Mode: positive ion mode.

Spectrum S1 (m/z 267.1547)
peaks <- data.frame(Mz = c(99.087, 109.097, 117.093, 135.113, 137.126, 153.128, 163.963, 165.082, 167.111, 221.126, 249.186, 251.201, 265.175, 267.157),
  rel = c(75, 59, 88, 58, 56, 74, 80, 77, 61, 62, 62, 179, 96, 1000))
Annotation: Tentative composition C13H24NaO4+. Another ion of the same compound would help confirm this. RT 5.9 min.

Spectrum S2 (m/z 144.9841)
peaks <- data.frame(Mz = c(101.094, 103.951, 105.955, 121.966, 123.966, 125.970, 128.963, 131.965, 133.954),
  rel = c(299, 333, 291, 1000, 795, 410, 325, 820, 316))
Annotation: Reads as inorganic or metal-containing ion. RT 6.0 min.

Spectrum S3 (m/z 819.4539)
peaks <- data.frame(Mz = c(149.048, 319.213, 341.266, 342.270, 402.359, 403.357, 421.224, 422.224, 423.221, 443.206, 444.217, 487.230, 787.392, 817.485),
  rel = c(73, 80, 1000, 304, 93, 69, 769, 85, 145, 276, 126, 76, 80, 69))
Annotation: Tentative composition C42H68NaO14+. RT 6.2 min.
Peak formulas, by exact mass: m/z 319.213 C16H31O6+

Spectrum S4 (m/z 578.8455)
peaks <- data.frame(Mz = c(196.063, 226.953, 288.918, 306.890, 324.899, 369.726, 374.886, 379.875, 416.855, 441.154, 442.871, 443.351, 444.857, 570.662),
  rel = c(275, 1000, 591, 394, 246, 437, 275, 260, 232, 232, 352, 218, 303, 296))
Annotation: Reads as inorganic or metal-containing ion. RT 10.0 min.

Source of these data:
Organism or sample type: Homo sapiens
MS platform: maXis
Study design: Skin swab samples were collected from 17 facial spots of one volunteer every day for 10 days to map the skin surface chemistry over time. Beauty products used by the subject were also analysed to relate skin molecules to product exposure.
Preparation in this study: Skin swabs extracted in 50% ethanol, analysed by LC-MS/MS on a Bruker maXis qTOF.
This injection: material: facial skin swab; time: day 1
Dataset: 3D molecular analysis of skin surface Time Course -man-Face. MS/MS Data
